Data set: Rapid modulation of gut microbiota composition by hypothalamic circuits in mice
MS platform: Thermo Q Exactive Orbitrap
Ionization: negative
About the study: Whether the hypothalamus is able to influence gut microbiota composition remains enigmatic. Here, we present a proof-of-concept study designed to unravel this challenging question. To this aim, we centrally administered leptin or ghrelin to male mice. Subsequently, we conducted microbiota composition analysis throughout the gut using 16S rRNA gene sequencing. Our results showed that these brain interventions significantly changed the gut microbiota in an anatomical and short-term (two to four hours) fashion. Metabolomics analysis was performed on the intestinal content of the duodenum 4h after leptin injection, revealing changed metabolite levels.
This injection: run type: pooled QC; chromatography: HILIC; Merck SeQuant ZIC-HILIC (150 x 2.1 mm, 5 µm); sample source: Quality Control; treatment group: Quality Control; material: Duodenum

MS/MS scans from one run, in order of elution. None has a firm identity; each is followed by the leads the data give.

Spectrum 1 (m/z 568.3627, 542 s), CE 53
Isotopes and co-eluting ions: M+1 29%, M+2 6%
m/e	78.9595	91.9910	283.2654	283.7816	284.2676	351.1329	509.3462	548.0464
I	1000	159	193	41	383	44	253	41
label	O3P-	-	C18H35O2-	-	-	-	-	-
What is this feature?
Likely the lipid LPC 18:0 (C26H54NO7P, [M+HCOO]-). Estimated probability 0.89.

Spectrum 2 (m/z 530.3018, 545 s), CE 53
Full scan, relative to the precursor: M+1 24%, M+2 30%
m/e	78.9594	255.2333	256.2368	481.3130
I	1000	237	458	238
label	-	C16H31O2-	-	-
Identity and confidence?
A weak lead: LPC 16:0, C24H50NO7P, [M+Cl]-. Estimated probability 0.68.

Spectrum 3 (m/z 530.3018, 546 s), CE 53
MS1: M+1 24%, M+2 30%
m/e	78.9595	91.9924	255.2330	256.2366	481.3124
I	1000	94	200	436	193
label	-	-	C16H31O2-	-	-
Best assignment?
A weak lead: LPC 16:0, C24H50NO7P, [M+Cl]-. Estimated probability 0.68.

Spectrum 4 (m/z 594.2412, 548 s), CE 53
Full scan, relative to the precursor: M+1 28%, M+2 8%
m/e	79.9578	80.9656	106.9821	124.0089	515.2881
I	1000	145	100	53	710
label	-	HO3S-	-	-	C26H43O10- (HNS2 lost)
Best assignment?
Ion C26H44NO10S2-, likely [M-H]- of C26H45NO10S2; structure open. Class: Steroids and steroid derivatives. Estimated probability 0.79.
Ranked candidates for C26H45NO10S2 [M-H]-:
- 0.08 3-Sulfocholyltaurine, CC(CCC(=O)NCCS(=O)(=O)O)C1CCC2C3C(O)CC4CC(OS(=O)(=O)O)CCC4(C)C3CC(O)C12C
- 0.06 CC(CCC(=O)NCCS(=O)(=O)O)C1CCC2C3C(OS(=O)(=O)O)C(O)C4CC(O)CCC4(C)C3CCC12C
- 0.86 not listed

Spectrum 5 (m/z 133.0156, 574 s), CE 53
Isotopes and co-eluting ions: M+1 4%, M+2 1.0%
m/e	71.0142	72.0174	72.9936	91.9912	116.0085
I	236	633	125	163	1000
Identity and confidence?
Tentative composition C5HN4O-. A better scan would help confirm this. Much of the strong signal is not assigned to this ion.

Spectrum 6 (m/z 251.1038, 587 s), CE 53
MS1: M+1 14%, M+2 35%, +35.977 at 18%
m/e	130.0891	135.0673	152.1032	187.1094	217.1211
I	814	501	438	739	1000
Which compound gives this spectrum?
Tentative composition C12H15N2O4-. Much of the strong signal is not assigned to this ion.

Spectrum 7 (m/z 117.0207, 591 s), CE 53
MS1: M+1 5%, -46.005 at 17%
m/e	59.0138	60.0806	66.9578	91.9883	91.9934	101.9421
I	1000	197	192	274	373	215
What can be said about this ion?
Tentative composition C5HN4-. This ion alone may not settle the call. Much of the strong signal is not assigned to this ion.

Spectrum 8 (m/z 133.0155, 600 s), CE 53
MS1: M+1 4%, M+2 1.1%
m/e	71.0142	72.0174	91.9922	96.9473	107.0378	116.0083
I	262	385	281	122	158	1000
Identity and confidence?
Tentative composition C5HN4O-. A better scan would help confirm this. Much of the strong signal is not assigned to this ion.
